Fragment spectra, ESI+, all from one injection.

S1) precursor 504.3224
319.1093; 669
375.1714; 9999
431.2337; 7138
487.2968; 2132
Tentative composition C29H47NO4P+. It comes off at 5.8 min.
Annotated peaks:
  487.2968 = C29H44O4P+
  431.2337 = C25H36O4P+
  375.1714 = C21H28O4P+
  319.1093 = C17H20O4P+
Possible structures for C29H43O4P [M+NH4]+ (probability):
  CC(C)(C)c1cc2c(c(C(C)(C)C)c1)OP(=O)(O)Oc1c(cc(C(C)(C)C)cc1C(C)(C)C)C2 47%
  none of these 53%

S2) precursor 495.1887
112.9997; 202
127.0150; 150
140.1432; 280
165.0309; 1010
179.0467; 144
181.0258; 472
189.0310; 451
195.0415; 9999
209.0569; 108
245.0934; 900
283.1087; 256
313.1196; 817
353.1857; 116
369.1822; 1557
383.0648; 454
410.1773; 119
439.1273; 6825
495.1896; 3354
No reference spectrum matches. Ranked ion formulas (unconfirmed): C21H37O9P2+ 0.68. If right, neutral C21H36O9P2, [M+H]+. If C21H37O9P2+: assigned ions: 439.1273 C17H29O9P2+, 383.0648 C13H21O9P2+, 369.1822 C19H30O5P+, 313.1196 C15H22O5P+, 245.0934 C11H18O4P+, 195.0415 C6H12O5P+, 189.0310 C7H10O4P+, 181.0258 C5H10O5P+, 165.0309 C5H10O4P+. Mass differences fit C4H8 to 439.1273. It comes off at 4.6 min.

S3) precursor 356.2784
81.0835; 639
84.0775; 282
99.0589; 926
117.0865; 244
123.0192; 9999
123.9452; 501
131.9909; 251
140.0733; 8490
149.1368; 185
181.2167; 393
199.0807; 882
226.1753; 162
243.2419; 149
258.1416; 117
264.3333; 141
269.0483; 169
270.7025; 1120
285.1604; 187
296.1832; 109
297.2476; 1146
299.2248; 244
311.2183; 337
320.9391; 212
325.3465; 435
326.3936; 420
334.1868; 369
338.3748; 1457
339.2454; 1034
Tentative composition C20H38NO4+. A better scan would help confirm this. Some main peaks are unassigned, so the spectrum may be mixed. It comes off at 5.1 min.

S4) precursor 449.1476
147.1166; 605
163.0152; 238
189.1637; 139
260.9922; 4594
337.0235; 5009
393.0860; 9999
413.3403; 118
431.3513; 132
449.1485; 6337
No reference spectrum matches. Ranked ion formulas (unconfirmed): C19H31O8P2+ 0.18. Mass differences fit C4H8 to 393.0860. By mass alone: 147.1166 C11H15+. It comes off at 5.0 min.

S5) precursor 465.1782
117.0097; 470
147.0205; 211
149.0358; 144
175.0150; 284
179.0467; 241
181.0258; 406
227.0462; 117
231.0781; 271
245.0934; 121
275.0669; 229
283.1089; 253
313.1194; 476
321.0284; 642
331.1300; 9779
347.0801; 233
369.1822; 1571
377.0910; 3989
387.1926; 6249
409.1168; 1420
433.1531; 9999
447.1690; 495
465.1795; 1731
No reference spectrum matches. Ranked ion formulas (unconfirmed): C20H35O8P2+ 0.61. If right, neutral C20H34O8P2, [M+H]+. If C20H35O8P2+: peaks explained: 447.1690 C20H33O7P2+, 433.1531 C19H31O7P2+, 409.1168 C16H27O8P2+, 377.0910 C15H23O7P2+, 369.1822 C19H30O5P+, 321.0284 C11H15O7P2+, 313.1194 C15H22O5P+, 181.0258 C5H10O5P+. Mass differences fit CH4O to 433.1531, C4H8 to 409.1168. It comes off at 4.4 min.

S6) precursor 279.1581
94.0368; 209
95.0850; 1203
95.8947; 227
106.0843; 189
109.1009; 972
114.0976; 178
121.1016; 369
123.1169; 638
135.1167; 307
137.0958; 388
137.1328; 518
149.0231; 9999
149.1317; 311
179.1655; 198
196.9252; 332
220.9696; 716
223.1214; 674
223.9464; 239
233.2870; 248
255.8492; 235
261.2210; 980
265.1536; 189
Likely formula C16H22O4 ([M+H]+, ion C16H23O4+). Class: Benzene and substituted derivatives. It comes off at 4.8 min.
Annotated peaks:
  149.0231 = C8H5O3+
  137.1328 = C10H17+
  123.1169 = C9H15+
  109.1009 = C8H13+
  95.0850 = C7H11+
Possible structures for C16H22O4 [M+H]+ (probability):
  Dibutyl phthalate, CCCCOC(=O)c1ccccc1C(=O)OCCCC 30%
  Diisobutyl phthalate, CC(C)COC(=O)c1ccccc1C(=O)OCC(C)C 7%
  MEHP, CCCCC(CC)COC(=O)c1ccccc1C(=O)O 5%
  none of these 58%

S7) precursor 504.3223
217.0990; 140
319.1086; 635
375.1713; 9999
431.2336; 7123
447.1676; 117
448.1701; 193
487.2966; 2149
Tentative composition C29H47NO4P+. It comes off at 5.4 min.
Annotated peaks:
  487.2966 = C29H44O4P+
  431.2336 = C25H36O4P+
  375.1713 = C21H28O4P+
  319.1086 = C17H20O4P+
Possible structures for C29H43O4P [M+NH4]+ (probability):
  CC(C)(C)c1cc2c(c(C(C)(C)C)c1)OP(=O)(O)Oc1c(cc(C(C)(C)C)cc1C(C)(C)C)C2 47%
  none of these 53%

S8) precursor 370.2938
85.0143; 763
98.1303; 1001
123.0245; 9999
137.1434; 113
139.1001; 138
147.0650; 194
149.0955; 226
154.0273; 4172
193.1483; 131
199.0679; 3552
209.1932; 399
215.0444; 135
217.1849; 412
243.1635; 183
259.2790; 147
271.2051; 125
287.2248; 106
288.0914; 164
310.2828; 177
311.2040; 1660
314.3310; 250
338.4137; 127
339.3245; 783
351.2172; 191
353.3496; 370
Tentative composition C21H40NO4+. A better scan would help confirm this. Some main peaks are unassigned, so the spectrum may be mixed. It comes off at 5.3 min.

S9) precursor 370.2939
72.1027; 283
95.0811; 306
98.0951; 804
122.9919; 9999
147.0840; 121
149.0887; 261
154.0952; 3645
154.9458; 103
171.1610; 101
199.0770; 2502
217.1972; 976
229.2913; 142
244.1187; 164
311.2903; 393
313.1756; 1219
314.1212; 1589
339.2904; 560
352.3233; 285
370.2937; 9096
Tentative composition C21H40NO4+. A better scan would help confirm this. Some main peaks are unassigned, so the spectrum may be mixed. It comes off at 4.6 min.

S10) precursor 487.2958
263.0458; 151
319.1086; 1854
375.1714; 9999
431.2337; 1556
[M+H]+ of C29H43O4P; best candidate, uncertain: CC(C)(C)c1cc2c(c(C(C)(C)C)c1)OP(=O)(O)Oc1c(cc(C(C)(C)C)cc1C(C)(C)C)C2. Class: Organic phosphoric acids and derivatives. It comes off at 5.4 min.
Annotated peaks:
  431.2337 = C25H36O4P+
  375.1714 = C21H28O4P+
  319.1086 = C17H20O4P+
Possible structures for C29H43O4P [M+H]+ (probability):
  CC(C)(C)c1cc2c(c(C(C)(C)C)c1)OP(=O)(O)Oc1c(cc(C(C)(C)C)cc1C(C)(C)C)C2 54%
  CC(C)(C)c1ccc2c(C(C)(C)C)c1Cc1c(C(C)(C)C)ccc(c1C(C)(C)C)OP(=O)(O)O2 4%
  COP1(=O)Oc2c(cc(C(C)(C)C)cc2C(C)(C)C)-c2cc(C(C)(C)C)cc(C(C)(C)C)c2O1 4%
  CC(C)(C)c1cc2c(c(C(C)(C)C)c1)Cc1c(cc(C(C)(C)C)cc1C(C)(C)C)OP(=O)(O)O2 4%
  none of these 34%

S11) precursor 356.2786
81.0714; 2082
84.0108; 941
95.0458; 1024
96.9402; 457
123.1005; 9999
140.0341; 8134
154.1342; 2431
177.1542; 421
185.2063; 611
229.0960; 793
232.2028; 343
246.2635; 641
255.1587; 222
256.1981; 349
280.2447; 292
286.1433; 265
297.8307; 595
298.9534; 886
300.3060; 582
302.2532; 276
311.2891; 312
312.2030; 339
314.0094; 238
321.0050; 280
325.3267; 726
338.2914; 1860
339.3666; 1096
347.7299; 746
Tentative composition C20H38NO4+. A better scan would help confirm this. It comes off at 5.7 min.

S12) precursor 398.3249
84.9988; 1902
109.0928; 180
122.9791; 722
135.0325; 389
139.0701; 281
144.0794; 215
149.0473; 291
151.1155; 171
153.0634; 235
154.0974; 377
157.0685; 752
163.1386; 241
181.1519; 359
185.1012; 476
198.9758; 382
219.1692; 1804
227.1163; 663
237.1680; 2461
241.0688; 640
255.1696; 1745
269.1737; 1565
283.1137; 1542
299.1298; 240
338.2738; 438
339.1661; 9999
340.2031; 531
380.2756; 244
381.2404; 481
Tentative composition C23H44NO4+. A better scan would help confirm this. Some main peaks are unassigned, so the spectrum may be mixed. It comes off at 6.3 min.

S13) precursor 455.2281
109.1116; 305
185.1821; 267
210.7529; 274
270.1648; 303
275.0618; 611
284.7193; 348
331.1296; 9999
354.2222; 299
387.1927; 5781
Tentative composition C25H27N8O+. A better scan would help confirm this. It comes off at 4.6 min.
Annotated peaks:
  387.1927 = C22H23N6O+
  331.1296 = C18H15N6O+

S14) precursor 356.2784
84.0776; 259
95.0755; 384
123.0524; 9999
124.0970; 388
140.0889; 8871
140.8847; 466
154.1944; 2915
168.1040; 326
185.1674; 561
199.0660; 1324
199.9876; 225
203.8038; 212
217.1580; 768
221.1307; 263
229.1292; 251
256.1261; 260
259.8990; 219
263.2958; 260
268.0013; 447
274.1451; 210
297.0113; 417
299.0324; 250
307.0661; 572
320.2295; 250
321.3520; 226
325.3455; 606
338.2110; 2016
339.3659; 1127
Tentative composition C20H38NO4+. A better scan would help confirm this. It comes off at 4.8 min.

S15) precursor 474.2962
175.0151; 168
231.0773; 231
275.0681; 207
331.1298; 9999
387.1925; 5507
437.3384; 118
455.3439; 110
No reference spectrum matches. Ranked ion formulas (unconfirmed): C24H45NO6P+ 0.65. If right, neutral C24H44NO6P, [M+H]+. If C24H45NO6P+: peaks explained: 387.1925 C19H32O6P+, 331.1298 C15H24O6P+. It comes off at 4.5 min.

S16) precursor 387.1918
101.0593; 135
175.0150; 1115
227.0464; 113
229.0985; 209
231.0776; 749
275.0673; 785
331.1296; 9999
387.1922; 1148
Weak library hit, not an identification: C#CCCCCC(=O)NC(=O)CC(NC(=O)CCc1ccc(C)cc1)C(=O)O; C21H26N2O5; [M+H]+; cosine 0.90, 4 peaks. Ranked ion formulas (unconfirmed): C19H32O6P+ 0.37. Mass differences fit C4H8 to 331.1296. It comes off at 4.9 min.

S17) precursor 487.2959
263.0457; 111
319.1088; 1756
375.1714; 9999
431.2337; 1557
[M+H]+ of C29H43O4P; best candidate, uncertain: CC(C)(C)c1cc2c(c(C(C)(C)C)c1)OP(=O)(O)Oc1c(cc(C(C)(C)C)cc1C(C)(C)C)C2. Class: Organic phosphoric acids and derivatives. It comes off at 5.8 min.
Annotated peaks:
  431.2337 = C25H36O4P+
  375.1714 = C21H28O4P+
  319.1088 = C17H20O4P+
Possible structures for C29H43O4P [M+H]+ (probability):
  CC(C)(C)c1cc2c(c(C(C)(C)C)c1)OP(=O)(O)Oc1c(cc(C(C)(C)C)cc1C(C)(C)C)C2 54%
  CC(C)(C)c1ccc2c(C(C)(C)C)c1Cc1c(C(C)(C)C)ccc(c1C(C)(C)C)OP(=O)(O)O2 4%
  COP1(=O)Oc2c(cc(C(C)(C)C)cc2C(C)(C)C)-c2cc(C(C)(C)C)cc(C(C)(C)C)c2O1 4%
  CC(C)(C)c1cc2c(c(C(C)(C)C)c1)Cc1c(cc(C(C)(C)C)cc1C(C)(C)C)OP(=O)(O)O2 4%
  none of these 34%

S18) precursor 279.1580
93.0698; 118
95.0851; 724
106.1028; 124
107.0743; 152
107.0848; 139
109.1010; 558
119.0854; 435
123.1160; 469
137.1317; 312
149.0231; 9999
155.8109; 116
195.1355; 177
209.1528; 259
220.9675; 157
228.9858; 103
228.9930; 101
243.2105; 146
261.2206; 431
Tentatively Dibutyl phthalate, CCCCOC(=O)c1ccccc1C(=O)OCCCC or a related isomer (C16H22O4, [M+H]+). Class: Benzene and substituted derivatives. It comes off at 6.1 min.
Annotated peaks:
  149.0231 = C8H5O3+
  123.1160 = C9H15+
  119.0854 = C9H11+
  109.1010 = C8H13+
  95.0851 = C7H11+
Possible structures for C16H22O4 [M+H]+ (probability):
  Dibutyl phthalate, CCCCOC(=O)c1ccccc1C(=O)OCCCC 51%
  Diisobutyl phthalate, CC(C)COC(=O)c1ccccc1C(=O)OCC(C)C 7%
  MEHP, CCCCC(CC)COC(=O)c1ccccc1C(=O)O 5%
  none of these 37%

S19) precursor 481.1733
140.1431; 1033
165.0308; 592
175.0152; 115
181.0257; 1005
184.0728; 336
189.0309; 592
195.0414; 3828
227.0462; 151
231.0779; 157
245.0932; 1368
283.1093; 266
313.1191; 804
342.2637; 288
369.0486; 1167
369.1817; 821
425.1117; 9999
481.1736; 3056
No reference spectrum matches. Formula: undetermined. Mass differences fit C4H8 to 425.1117. By mass alone: 140.1431 C9H18N+. It comes off at 5.5 min.

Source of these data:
Organism or sample type: Homo sapiens
Acquired on: LTQ Velos ETD
Sample: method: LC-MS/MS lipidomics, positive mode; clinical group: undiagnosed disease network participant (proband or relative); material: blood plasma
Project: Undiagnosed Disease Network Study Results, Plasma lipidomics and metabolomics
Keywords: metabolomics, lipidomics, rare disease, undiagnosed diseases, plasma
